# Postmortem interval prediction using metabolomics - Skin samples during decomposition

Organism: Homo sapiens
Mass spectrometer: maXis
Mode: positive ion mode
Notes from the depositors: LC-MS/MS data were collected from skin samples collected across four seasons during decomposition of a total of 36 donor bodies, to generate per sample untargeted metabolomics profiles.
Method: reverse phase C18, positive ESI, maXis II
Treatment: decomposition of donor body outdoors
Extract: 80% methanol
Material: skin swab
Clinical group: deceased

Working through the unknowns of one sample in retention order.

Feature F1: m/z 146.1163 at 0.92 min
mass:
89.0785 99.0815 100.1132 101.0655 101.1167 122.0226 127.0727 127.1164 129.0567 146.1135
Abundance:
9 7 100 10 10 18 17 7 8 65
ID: Tentative formulas, best first: C7H16NO2+ (33% of fragment height).

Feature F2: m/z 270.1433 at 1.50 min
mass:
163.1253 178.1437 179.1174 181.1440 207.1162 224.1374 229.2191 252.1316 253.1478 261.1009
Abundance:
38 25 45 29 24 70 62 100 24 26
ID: Neutral losses: H2O to 252.1316, CH2O2 to 224.1374.

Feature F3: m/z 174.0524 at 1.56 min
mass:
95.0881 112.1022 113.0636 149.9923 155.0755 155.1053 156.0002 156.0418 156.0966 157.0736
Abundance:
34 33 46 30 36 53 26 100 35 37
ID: Ion formula probably C10H8NO2+. This scan alone may not settle the call.

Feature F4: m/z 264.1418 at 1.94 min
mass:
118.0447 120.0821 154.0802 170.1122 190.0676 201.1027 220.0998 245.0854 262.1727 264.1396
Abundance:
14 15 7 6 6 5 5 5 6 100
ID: Tentative formulas, best first: C15H22NOS+ (54% of fragment height).

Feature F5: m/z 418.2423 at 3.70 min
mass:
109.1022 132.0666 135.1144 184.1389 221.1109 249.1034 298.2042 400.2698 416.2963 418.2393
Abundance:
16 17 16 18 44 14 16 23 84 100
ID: By mass alone: 109.1022 C8H13+.

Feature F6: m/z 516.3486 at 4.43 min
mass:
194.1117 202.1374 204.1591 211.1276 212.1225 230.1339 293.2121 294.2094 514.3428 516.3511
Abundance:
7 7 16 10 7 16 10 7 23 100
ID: Unknown.

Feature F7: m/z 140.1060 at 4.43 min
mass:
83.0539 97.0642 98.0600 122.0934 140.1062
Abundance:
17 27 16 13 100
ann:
- [C6H9O+ (C2H5N lost)] [C5H8NO+ (C3H6 lost)] - [C8H14NO+ precursor]
ID: C8H14NO+; most likely C8H13NO as [M+H]+. No structure assigned. Confidence 0.86.
Possible structures for C8H13NO [M+H]+ (probability): 0.29 5-ethyl-1-methyl-2,3-dihydropyridin-4-one, CCC1=CN(C)CCC1=O | 0.10 1-methyl-1,2,5,6,7,8-hexahydropyrrolizin-3-one, CC1CC(=O)N2CCCC12 | 0.04 C=C1CCN2CCC(O)C12 | 0.57 not listed

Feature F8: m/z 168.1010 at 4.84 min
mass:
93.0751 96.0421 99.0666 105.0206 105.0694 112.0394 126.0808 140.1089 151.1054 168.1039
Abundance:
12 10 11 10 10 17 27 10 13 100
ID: Ion formula probably C9H14NO2+.

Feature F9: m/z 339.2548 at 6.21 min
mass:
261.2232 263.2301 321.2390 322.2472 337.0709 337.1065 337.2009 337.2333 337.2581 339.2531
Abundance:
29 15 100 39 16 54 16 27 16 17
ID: Ion formula probably C20H35O4+. This scan alone may not settle the call. Much of the strong signal is not assigned to this ion.

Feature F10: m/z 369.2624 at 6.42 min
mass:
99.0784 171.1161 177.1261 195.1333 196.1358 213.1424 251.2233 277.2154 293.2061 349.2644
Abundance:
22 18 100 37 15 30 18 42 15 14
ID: Ion formula probably C21H37O5+.

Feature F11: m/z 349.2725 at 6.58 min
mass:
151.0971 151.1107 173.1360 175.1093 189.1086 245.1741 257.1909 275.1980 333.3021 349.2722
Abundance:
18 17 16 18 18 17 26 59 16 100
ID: Ion formula probably C22H37O3+.

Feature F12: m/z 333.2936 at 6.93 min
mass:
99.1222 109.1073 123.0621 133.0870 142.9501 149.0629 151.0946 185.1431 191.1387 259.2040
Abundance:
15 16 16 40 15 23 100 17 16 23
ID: No annotation.

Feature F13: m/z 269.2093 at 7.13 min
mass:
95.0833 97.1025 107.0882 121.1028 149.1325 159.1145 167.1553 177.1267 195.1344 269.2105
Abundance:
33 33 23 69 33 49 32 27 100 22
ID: Ion formula probably C16H29O3+. The call may need more than this one scan. Much of the strong signal is not assigned to this ion.

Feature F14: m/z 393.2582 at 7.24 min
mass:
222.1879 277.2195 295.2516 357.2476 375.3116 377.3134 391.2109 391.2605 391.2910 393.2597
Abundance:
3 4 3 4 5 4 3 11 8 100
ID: Unknown.

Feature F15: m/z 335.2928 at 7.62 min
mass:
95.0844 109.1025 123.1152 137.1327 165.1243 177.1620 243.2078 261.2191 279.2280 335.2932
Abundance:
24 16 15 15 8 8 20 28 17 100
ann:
[C7H11+] [C8H13+] [C9H15+] [C10H17+] - [C13H21+] - [C18H29O+ (C4H10O lost)] - [C22H39O2+ precursor]
ID: Ion formula probably C22H39O2+. Confidence 0.79.

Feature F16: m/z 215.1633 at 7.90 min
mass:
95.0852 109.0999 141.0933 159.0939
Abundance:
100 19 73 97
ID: Ion formula probably C12H23O3+. The call may need more than this one scan.

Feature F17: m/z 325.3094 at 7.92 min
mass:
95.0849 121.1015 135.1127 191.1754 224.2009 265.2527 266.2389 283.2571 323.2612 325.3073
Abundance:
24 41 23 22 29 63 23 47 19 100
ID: Ion formula probably C21H41O2+.

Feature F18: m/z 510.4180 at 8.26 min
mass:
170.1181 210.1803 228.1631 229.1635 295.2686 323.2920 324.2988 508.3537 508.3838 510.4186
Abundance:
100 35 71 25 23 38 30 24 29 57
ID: No annotation.

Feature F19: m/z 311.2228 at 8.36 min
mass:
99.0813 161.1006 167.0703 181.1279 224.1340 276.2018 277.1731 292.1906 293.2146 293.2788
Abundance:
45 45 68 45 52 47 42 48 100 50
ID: Neutral losses: H2O to 293.2146.
